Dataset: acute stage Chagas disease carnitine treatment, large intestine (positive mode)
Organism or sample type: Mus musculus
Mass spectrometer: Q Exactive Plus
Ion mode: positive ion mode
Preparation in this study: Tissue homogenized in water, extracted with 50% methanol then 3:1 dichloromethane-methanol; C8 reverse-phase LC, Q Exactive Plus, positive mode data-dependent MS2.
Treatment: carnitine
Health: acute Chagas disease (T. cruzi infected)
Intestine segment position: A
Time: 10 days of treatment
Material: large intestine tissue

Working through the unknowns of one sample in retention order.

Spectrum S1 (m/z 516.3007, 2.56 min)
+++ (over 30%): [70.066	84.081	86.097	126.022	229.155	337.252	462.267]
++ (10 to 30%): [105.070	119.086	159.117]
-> [M+H]+ of C26H45NO7S; a weak lead is taurohyocholic acid, CC(CCC(=O)NCCS(=O)(=O)O)C1CCC2C3C(O)C(O)C4CC(O)CCC4(C)C3CCC12C or something close to it. Confidence 0.65.
Peaks: 462.267: C26H40NO4S+ (3 H2O lost); 337.252: C24H33O+; 159.117: C12H15+; 126.022: C2H8NO3S+; 119.086: C9H11+; 105.070: C8H9+; 86.097: C5H12N+; 84.081: C5H10N+; 70.066: C4H8N+
Ranked candidates for C26H45NO7S [M+H]+: CC(CCC(=O)NCCS(=O)(=O)O)C1CCC2C3(O)CCC4CC(O)CCC4(C)C3CC(O)C12C: 0.08; taurohyocholic acid, CC(CCC(=O)NCCS(=O)(=O)O)C1CCC2C3C(O)C(O)C4CC(O)CCC4(C)C3CCC12C: 0.03; other: 0.89

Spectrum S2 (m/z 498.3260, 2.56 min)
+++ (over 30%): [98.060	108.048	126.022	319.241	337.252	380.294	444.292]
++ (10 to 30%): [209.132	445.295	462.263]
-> Tentatively CC(CCC(=O)NCCS(C)=O)C1CCC2C3C(O)CC4CC(O)CCC4(C)C3CC(O)C12C (C27H47NO5S, [M+H]+). Class: Steroids and steroid derivatives. Confidence 0.57.
Peaks: 444.292: C27H42NO2S+ (3 H2O lost); 380.294: C26H38NO+; 337.252: C24H33O+; 319.241: C24H31+; 209.132: C16H17+; 126.022: C2H8NO3S+; 108.048: C3H10NOS+; 98.060: C5H8NO+
Ranked candidates for C27H47NO5S [M+H]+: CC(CCC(=O)NCCS(C)=O)C1CCC2C3C(O)CC4CC(O)CCC4(C)C3CC(O)C12C: 0.57; other: 0.43

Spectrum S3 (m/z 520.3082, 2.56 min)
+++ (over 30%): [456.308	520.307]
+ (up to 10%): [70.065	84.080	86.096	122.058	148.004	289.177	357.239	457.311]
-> Tentative composition C27H47NNaO5S+. Confidence 0.65.
Peaks: 520.307: C27H47NNaO5S+ (precursor); 456.308: C26H43NNaO4+ (CH4OS lost); 357.239: C21H34NaO3+; 289.177: C16H26NaO3+; 122.058: C5H9NNaO+; 86.096: C5H12N+; 84.080: C5H10N+; 70.065: C4H8N+
Ranked candidates for C27H47NO5S [M+Na]+: CC(CCC(=O)NCCS(C)=O)C1CCC2C3C(O)CC4CC(O)CCC4(C)C3CC(O)C12C: 0.07; CC1CCC2(C)C(C1)CC(O)C1C2CCC2(C)C(C(C)CCC(=O)NCCS(=O)(=O)O)CCC12: 0.03; other: 0.90

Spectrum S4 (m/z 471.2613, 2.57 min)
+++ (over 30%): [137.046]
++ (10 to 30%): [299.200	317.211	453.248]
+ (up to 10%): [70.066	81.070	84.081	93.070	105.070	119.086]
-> Small ions: 119.086 C9H11+, 105.070 C8H9+, 93.070 C7H9+, 84.081 C5H10N+, 81.070 C6H9+, 70.066 C4H8N+. Tentative formulas, best first: C25H35N4O5+ (100% of fragment height). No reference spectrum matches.

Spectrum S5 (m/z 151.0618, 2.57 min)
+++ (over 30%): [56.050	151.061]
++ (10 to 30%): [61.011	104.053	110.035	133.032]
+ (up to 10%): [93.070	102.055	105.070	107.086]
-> The ion is C6H7N4O+.

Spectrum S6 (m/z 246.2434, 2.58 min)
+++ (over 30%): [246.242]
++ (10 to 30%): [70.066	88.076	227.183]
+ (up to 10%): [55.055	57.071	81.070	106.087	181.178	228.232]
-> The ion is C14H32NO2+. Class: Fatty Acyls. Confidence 0.99.
Peaks: 246.242: C14H32NO2+ (precursor); 228.232: C14H30NO+ (H2O lost); 81.070: C6H9+; 57.071: C4H9+; 55.055: C4H7+

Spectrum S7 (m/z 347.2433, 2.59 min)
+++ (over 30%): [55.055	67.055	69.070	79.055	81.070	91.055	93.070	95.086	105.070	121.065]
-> Small ions: 105.070 C8H9+, 95.086 C7H11+, 93.070 C7H9+, 91.055 C7H7+, 81.070 C6H9+, 79.055 C6H7+, 69.070 C5H9+, 67.055 C5H7+, 55.055 C4H7+. Commonly read as 91.055 (benzyl or tropylium), though other structures fit. No confident formula. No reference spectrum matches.

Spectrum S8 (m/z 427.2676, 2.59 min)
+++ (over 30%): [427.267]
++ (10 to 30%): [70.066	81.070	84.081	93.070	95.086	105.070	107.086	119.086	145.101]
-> Small ions: 145.101 C11H13+, 119.086 C9H11+, 107.086 C8H11+, 105.070 C8H9+, 95.086 C7H11+, 93.070 C7H9+, 84.081 C5H10N+, 81.070 C6H9+, 70.066 C4H8N+. Commonly read as 84.081 (lysine or pipecolate immonium), 70.066 (proline immonium), though other structures fit. No confident formula. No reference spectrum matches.

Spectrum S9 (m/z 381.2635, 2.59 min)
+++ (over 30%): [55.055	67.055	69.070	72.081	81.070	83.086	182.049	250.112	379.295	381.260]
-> Small ions: 83.086 C6H11+, 81.070 C6H9+, 72.081 C4H10N+, 69.070 C5H9+, 67.055 C5H7+, 55.055 C4H7+. No confident formula. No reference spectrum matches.

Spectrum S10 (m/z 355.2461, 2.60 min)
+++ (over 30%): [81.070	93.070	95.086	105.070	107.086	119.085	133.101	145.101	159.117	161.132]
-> Tentative composition C20H35O5+. This scan alone may not settle the call. Confidence 0.58.
Peaks: 161.132: C12H17+; 159.117: C12H15+; 145.101: C11H13+; 133.101: C10H13+; 119.085: C9H11+; 107.086: C8H11+; 105.070: C8H9+; 95.086: C7H11+; 93.070: C7H9+; 81.070: C6H9+

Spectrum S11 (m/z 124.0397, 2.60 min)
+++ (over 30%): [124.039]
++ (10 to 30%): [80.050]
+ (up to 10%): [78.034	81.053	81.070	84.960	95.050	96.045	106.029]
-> Tentatively nicotinic acid, O=C(O)c1cccnc1 (C6H5NO2, [M+H]+). Class: Pyridines and derivatives. Confidence 0.66.
Peaks: 124.039: C6H6NO2+ (precursor); 106.029: C6H4NO+ (H2O lost); 96.045: C5H6NO+ (CO lost); 80.050: C5H6N+ (CO2 lost); 78.034: C5H4N+ (CH2O2 lost)
Ranked candidates for C6H5NO2 [M+H]+: nicotinic acid, O=C(O)c1cccnc1: 0.66; other: 0.34

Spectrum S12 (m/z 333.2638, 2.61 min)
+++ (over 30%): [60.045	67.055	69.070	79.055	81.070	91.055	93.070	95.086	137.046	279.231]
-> Tentative composition C18H37O5+. Confidence 0.54.
Peaks: 279.231: C18H31O2+ (3 H2O lost); 137.046: C4H9O5+; 95.086: C7H11+; 93.070: C7H9+; 91.055: C7H7+; 81.070: C6H9+; 79.055: C6H7+; 69.070: C5H9+; 67.055: C5H7+

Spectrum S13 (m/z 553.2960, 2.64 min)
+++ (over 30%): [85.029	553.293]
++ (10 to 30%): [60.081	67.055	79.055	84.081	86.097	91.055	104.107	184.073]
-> Small ions: 104.107 C5H14NO+, 91.055 C7H7+, 86.097 C5H12N+, 85.029 C4H5O2+, 84.081 C5H10N+, 79.055 C6H7+, 67.055 C5H7+, 60.081 C3H10N+. Commonly read as 104.107 (choline), 91.055 (benzyl or tropylium), 85.029 (the acylcarnitine marker), though other structures fit. Tentative formulas, best first: C24H45N2O12+ (96% of fragment height). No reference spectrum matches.

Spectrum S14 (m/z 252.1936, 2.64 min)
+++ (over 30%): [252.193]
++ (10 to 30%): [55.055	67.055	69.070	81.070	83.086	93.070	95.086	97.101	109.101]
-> Ion C13H27NNaO2+, likely [M+Na]+ of C13H27NO2; structure open. Class: Fatty Acyls. Another ion of the same compound would help confirm this. Confidence 0.76.
Peaks: 252.193: C13H27NNaO2+ (precursor); 109.101: C8H13+; 97.101: C7H13+; 95.086: C7H11+; 93.070: C7H9+; 83.086: C6H11+; 81.070: C6H9+; 69.070: C5H9+; 67.055: C5H7+; 55.055: C4H7+

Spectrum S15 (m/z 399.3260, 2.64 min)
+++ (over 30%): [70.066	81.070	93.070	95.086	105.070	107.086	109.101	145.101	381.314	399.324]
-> Mass differences fit H2O to 381.314. Small ions: 145.101 C11H13+, 109.101 C8H13+, 107.086 C8H11+, 105.070 C8H9+, 95.086 C7H11+, 93.070 C7H9+, 81.070 C6H9+, 70.066 C4H8N+. Commonly read as 70.066 (proline immonium), though other structures fit. No confident formula. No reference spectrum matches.

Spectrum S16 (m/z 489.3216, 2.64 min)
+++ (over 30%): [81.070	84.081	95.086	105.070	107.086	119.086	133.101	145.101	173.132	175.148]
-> Small ions: 173.132 C13H17+, 145.101 C11H13+, 133.101 C10H13+, 119.086 C9H11+, 107.086 C8H11+, 105.070 C8H9+, 95.086 C7H11+, 84.081 C5H10N+, 81.070 C6H9+. Commonly read as 84.081 (lysine or pipecolate immonium), though other structures fit. No confident formula. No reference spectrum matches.

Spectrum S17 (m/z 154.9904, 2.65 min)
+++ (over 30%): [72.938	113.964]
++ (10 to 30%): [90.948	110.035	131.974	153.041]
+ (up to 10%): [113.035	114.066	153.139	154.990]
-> Probably not a sample metabolite as such: iron adduct ion, FeC4H7N2O+. Confidence 0.94.

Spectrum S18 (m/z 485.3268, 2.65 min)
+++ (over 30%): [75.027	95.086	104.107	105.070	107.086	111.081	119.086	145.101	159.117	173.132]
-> Small ions: 173.132 C13H17+, 159.117 C12H15+, 145.101 C11H13+, 119.086 C9H11+, 107.086 C8H11+, 105.070 C8H9+, 104.107 C5H14NO+, 95.086 C7H11+. Commonly read as 104.107 (choline), though other structures fit. No confident formula. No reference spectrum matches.

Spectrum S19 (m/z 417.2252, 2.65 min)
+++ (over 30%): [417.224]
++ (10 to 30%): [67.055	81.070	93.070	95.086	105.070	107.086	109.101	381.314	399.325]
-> Small ions: 109.101 C8H13+, 107.086 C8H11+, 105.070 C8H9+, 95.086 C7H11+, 93.070 C7H9+, 81.070 C6H9+, 67.055 C5H7+. No confident formula. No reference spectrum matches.

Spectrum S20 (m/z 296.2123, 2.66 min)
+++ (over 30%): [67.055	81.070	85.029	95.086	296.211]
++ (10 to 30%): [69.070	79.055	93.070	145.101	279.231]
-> Small ions: 145.101 C11H13+, 95.086 C7H11+, 93.070 C7H9+, 85.029 C4H5O2+, 81.070 C6H9+, 79.055 C6H7+, 69.070 C5H9+, 67.055 C5H7+. Tentative formulas, best first: C19H26N3+ (84% of fragment height). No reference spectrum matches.

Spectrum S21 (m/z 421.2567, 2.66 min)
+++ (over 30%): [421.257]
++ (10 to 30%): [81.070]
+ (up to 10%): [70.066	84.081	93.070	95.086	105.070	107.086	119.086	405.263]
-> Small ions: 119.086 C9H11+, 107.086 C8H11+, 105.070 C8H9+, 95.086 C7H11+, 93.070 C7H9+, 84.081 C5H10N+, 81.070 C6H9+, 70.066 C4H8N+. Commonly read as 84.081 (lysine or pipecolate immonium), 70.066 (proline immonium), though other structures fit. Tentative formulas, best first: C19H37N2O8+ (100% of fragment height). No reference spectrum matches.

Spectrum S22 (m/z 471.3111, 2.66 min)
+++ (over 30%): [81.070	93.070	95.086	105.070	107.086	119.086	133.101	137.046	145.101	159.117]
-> Small ions: 159.117 C12H15+, 145.101 C11H13+, 133.101 C10H13+, 119.086 C9H11+, 107.086 C8H11+, 105.070 C8H9+, 95.086 C7H11+, 93.070 C7H9+, 81.070 C6H9+. No confident formula. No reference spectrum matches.

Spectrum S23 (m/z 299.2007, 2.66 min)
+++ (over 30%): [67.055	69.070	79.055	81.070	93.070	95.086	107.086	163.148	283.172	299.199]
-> Small ions: 163.148 C12H19+, 107.086 C8H11+, 95.086 C7H11+, 93.070 C7H9+, 81.070 C6H9+, 79.055 C6H7+, 69.070 C5H9+, 67.055 C5H7+. No confident formula. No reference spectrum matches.

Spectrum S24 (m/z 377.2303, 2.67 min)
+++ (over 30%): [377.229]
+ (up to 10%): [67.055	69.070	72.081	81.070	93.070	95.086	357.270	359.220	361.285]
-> Mass differences fit H2O to 359.220. Small ions: 95.086 C7H11+, 93.070 C7H9+, 81.070 C6H9+, 72.081 C4H10N+, 69.070 C5H9+, 67.055 C5H7+. Tentative formulas, best first: C17H33N2O7+ (89% of fragment height). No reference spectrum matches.

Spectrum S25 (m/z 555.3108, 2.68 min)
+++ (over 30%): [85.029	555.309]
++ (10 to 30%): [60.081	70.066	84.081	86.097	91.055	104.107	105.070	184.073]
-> Tentative composition C26H48N2NaO7S+. Another ion of the same compound would help confirm this. Confidence 0.68.
Peaks: 555.309: C26H48N2NaO7S+ (precursor); 105.070: C8H9+; 104.107: C5H14NO+; 91.055: C7H7+; 86.097: C5H12N+; 85.029: C4H5O2+; 84.081: C5H10N+; 70.066: C4H8N+; 60.081: C3H10N+

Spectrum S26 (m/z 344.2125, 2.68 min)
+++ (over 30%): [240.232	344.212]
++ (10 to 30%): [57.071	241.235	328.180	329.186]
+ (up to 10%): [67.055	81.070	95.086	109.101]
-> Tentative composition C23H26N3+. This scan alone may not settle the call.

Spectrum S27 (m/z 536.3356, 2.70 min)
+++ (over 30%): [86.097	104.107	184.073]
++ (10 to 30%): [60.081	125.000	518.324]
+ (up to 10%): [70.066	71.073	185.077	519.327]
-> Ion C26H51NO8P+, likely [M+H]+ of C26H50NO8P; structure open. Class: Glycerophospholipids. Confidence 0.97.
Peaks: 518.324: C26H49NO7P+ (H2O lost); 184.073: C5H15NO4P+; 125.000: C2H6O4P+; 104.107: C5H14NO+; 86.097: C5H12N+; 70.066: C4H8N+; 60.081: C3H10N+

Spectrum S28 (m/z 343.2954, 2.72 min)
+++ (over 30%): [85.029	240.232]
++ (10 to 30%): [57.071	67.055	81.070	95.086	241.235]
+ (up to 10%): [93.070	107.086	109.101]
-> [M]+ of C19H39N2O3; probably Lauramidopropyl betaine, CCCCCCCCCCCC(=O)NCCC[N+](C)(C)CC(=O)[O-] or a near isomer. Class: Carboxylic acids and derivatives. Confidence 0.89.
Peaks: 240.232: C15H30NO+; 109.101: C8H13+; 107.086: C8H11+; 95.086: C7H11+; 93.070: C7H9+; 85.029: C4H5O2+; 81.070: C6H9+; 67.055: C5H7+; 57.071: C4H9+
Ranked candidates for C19H38N2O3 [M]+: Lauramidopropyl betaine, CCCCCCCCCCCC(=O)NCCC[N+](C)(C)CC(=O)[O-]: 0.89; other: 0.11

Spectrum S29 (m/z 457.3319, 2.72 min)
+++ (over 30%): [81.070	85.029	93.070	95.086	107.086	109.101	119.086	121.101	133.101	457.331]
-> Small ions: 133.101 C10H13+, 121.101 C9H13+, 119.086 C9H11+, 109.101 C8H13+, 107.086 C8H11+, 95.086 C7H11+, 93.070 C7H9+, 85.029 C4H5O2+, 81.070 C6H9+. No confident formula. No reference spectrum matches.

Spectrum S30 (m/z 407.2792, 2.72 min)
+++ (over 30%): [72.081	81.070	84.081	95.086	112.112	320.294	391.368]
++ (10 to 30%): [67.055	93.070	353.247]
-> Mass differences fit 3 H2O to 353.247. Small ions: 112.112 C7H14N+, 95.086 C7H11+, 93.070 C7H9+, 84.081 C5H10N+, 81.070 C6H9+, 72.081 C4H10N+, 67.055 C5H7+. Commonly read as 84.081 (lysine or pipecolate immonium), though other structures fit. No confident formula. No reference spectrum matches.
